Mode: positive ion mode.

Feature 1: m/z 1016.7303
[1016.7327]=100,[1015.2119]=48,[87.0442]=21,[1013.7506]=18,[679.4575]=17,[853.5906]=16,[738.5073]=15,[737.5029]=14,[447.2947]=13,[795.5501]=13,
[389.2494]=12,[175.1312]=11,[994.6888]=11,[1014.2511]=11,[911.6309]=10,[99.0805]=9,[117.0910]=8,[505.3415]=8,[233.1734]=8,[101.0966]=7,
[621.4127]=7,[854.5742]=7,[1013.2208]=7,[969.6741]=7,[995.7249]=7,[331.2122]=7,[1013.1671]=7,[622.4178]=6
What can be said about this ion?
Low-mass fragments fit 117.0910 C6H13O2+, 101.0966 C6H13O+, 99.0805 C6H11O+, 87.0442 C4H7O2+. No confident formula. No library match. It comes off at 614 s.

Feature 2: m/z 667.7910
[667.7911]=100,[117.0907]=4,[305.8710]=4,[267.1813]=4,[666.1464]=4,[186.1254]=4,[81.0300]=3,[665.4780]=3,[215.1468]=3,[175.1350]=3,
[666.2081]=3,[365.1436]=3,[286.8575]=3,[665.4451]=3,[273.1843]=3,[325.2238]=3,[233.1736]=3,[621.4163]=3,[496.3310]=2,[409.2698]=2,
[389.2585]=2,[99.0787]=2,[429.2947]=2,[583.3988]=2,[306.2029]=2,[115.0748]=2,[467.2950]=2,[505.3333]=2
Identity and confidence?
Reads as inorganic or metal-containing ion. This scan alone may not settle the call. Estimated probability 0.78. It comes off at 596 s.

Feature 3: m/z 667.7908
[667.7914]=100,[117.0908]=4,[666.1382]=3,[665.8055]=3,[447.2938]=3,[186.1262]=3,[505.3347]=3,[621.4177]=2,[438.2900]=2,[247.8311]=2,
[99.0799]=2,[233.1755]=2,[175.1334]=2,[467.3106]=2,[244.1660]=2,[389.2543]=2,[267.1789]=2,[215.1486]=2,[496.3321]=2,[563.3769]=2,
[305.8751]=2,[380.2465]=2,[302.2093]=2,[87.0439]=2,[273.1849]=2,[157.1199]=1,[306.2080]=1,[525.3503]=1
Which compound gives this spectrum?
Reads as inorganic or metal-containing ion. This scan alone may not settle the call. Estimated probability 0.78. It comes off at 601 s.

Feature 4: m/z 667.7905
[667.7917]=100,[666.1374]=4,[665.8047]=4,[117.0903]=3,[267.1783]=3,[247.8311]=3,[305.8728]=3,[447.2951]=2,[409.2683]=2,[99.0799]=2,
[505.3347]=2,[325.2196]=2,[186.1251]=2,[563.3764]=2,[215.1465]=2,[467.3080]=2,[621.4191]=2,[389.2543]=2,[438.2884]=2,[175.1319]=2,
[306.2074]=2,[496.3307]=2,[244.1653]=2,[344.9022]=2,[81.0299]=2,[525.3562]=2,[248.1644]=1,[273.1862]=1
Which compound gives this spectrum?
Reads as inorganic or metal-containing ion. This scan alone may not settle the call. Estimated probability 0.78. It comes off at 602 s.

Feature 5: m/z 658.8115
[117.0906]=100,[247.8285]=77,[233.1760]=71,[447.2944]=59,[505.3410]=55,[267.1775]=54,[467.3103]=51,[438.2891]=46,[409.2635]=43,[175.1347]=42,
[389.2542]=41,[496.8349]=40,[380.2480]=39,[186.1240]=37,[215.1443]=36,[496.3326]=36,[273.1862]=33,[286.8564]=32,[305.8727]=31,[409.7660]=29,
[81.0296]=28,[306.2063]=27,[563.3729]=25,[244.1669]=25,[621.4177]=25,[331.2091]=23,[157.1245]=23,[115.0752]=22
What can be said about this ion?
Low-mass fragments fit 117.0906 C6H13O2+, 115.0752 C6H11O2+. No confident formula. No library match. It comes off at 601 s.

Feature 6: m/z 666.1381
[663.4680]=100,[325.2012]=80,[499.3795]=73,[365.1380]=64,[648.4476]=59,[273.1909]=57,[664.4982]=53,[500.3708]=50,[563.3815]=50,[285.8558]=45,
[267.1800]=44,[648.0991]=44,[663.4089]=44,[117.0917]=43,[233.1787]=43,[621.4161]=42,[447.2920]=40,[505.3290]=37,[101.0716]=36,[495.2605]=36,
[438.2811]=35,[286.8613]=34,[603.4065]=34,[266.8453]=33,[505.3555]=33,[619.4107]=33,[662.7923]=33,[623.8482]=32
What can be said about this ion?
Reads as inorganic or metal-containing ion. This scan alone may not settle the call. Estimated probability 0.77. It comes off at 594 s.

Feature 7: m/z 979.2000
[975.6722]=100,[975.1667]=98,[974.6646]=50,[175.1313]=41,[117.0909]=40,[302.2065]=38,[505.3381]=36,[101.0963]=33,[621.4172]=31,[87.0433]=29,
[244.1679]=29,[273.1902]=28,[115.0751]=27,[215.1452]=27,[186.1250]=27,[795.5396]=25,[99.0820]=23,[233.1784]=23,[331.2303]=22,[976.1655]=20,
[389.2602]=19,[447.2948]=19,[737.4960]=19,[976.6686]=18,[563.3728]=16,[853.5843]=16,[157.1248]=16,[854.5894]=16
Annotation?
Low-mass fragments fit 117.0909 C6H13O2+, 115.0751 C6H11O2+, 101.0963 C6H13O+. No confident formula. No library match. It comes off at 600 s.

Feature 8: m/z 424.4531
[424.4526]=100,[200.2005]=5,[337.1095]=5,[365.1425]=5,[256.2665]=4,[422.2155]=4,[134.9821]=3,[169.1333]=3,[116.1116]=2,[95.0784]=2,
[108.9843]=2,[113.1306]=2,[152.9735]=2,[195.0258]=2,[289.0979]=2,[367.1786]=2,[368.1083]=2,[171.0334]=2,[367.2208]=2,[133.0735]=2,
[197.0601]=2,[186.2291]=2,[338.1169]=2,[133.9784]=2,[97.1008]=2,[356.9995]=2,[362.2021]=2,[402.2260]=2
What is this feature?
Ion formula probably C28H58NO+. This scan alone may not settle the call. It comes off at 595 s.

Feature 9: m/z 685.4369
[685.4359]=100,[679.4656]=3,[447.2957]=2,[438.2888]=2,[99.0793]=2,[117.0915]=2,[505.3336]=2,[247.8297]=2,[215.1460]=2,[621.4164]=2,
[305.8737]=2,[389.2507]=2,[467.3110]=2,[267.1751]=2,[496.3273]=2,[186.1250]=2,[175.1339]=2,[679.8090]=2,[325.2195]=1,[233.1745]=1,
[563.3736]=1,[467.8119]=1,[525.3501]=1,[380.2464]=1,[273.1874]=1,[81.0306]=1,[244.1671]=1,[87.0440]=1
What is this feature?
Ion formula probably C42H63NaO4P+. Another ion of the same compound would help confirm this. It comes off at 616 s.

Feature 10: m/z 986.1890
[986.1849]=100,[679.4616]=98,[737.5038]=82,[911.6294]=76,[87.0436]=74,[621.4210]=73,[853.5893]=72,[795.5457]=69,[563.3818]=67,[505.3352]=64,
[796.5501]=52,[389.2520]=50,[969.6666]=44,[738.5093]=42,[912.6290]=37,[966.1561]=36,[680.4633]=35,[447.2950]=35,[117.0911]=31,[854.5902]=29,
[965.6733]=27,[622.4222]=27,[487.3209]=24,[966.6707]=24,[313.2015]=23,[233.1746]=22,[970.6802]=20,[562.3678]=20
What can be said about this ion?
Low-mass fragments fit 117.0911 C6H13O2+, 87.0436 C4H7O2+. No confident formula. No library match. It comes off at 603 s.

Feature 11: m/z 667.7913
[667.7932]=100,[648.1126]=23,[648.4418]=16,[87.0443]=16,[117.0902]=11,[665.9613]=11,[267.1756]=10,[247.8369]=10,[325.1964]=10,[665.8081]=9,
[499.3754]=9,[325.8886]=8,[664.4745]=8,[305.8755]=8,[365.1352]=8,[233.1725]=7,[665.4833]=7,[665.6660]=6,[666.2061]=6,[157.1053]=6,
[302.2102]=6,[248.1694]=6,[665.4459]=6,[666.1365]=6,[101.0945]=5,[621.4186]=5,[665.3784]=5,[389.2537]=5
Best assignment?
Reads as inorganic or metal-containing ion. This scan alone may not settle the call. Estimated probability 0.78. It comes off at 594 s.

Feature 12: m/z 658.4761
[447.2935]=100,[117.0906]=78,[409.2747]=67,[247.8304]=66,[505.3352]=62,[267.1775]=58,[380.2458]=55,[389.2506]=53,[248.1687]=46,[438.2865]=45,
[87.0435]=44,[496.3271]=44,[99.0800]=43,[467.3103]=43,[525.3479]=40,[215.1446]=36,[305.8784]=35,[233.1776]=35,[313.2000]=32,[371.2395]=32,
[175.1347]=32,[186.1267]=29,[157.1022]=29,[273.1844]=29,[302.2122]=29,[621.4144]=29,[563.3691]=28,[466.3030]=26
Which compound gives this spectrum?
Low-mass fragments fit 117.0906 C6H13O2+, 87.0435 C4H7O2+. No confident formula. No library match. It comes off at 602 s.

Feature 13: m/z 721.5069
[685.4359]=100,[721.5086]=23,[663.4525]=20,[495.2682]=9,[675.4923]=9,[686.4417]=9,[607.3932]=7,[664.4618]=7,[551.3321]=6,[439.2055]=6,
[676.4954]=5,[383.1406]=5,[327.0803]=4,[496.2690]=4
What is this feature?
Ion formula probably C44H70N2O4P+. Another ion of the same compound would help confirm this. Some main peaks are unassigned, so the spectrum may be mixed. It comes off at 616 s.

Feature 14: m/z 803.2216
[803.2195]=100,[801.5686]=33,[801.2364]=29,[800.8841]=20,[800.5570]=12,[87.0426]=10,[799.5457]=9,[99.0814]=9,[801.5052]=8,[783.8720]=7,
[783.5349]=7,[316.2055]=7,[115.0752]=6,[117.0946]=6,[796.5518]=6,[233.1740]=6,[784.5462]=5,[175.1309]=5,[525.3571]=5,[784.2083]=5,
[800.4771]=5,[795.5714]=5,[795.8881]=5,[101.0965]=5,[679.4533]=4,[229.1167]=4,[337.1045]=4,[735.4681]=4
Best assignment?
Low-mass fragments fit 115.0752 C6H11O2+, 101.0965 C6H13O+. No confident formula. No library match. It comes off at 614 s.

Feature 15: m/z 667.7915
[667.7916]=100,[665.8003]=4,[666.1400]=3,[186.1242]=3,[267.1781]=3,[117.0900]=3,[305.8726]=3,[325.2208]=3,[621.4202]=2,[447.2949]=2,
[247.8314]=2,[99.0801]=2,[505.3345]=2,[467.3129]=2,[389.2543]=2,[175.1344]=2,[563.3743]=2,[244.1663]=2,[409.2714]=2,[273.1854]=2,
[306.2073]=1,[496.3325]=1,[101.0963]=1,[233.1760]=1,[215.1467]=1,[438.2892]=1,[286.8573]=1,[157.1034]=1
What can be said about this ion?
Reads as inorganic or metal-containing ion. This scan alone may not settle the call. Estimated probability 0.78. It comes off at 603 s.

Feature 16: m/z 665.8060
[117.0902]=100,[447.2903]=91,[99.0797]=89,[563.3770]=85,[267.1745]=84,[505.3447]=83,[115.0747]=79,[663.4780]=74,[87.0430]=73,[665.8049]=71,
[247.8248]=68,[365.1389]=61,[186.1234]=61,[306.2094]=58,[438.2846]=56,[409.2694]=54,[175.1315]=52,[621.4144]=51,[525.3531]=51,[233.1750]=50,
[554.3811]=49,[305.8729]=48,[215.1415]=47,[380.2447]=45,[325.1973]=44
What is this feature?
Reads as inorganic or metal-containing ion. This scan alone may not settle the call. Estimated probability 0.78. It comes off at 597 s.

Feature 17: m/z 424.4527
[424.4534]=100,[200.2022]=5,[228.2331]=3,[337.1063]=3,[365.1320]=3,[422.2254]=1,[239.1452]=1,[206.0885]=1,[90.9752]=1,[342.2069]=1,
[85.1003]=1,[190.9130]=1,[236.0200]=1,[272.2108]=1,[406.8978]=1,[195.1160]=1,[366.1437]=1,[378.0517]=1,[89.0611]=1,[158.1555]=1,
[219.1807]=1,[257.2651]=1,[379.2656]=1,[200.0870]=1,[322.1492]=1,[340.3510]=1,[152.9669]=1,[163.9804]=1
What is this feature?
Ion formula probably C28H58NO+. This scan alone may not settle the call. It comes off at 596 s.

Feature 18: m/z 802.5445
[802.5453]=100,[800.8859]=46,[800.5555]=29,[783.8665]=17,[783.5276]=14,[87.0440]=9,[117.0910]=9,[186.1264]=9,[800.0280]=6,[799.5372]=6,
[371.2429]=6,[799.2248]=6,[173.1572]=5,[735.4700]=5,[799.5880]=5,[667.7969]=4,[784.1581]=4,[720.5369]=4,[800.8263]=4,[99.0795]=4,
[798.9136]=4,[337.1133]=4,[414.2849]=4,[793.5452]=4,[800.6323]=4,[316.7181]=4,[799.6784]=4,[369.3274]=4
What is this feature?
Low-mass fragments fit 117.0910 C6H13O2+, 87.0440 C4H7O2+. No confident formula. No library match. It comes off at 606 s.

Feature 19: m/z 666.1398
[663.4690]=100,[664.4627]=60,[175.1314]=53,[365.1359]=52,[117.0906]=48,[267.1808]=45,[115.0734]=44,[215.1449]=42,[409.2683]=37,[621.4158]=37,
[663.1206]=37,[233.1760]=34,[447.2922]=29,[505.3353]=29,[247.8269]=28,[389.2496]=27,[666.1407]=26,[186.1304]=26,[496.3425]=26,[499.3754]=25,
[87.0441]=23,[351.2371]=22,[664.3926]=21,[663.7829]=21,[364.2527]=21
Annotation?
Reads as inorganic or metal-containing ion. This scan alone may not settle the call. Estimated probability 0.78. It comes off at 595 s.

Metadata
Organism: Homo sapiens
Mass spectrometer: maXis
Preparation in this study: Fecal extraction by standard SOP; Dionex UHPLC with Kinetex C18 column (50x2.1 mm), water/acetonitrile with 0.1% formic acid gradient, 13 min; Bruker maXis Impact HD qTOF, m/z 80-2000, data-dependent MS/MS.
Material: feces
Data set: Danone fermentation study
MassIVE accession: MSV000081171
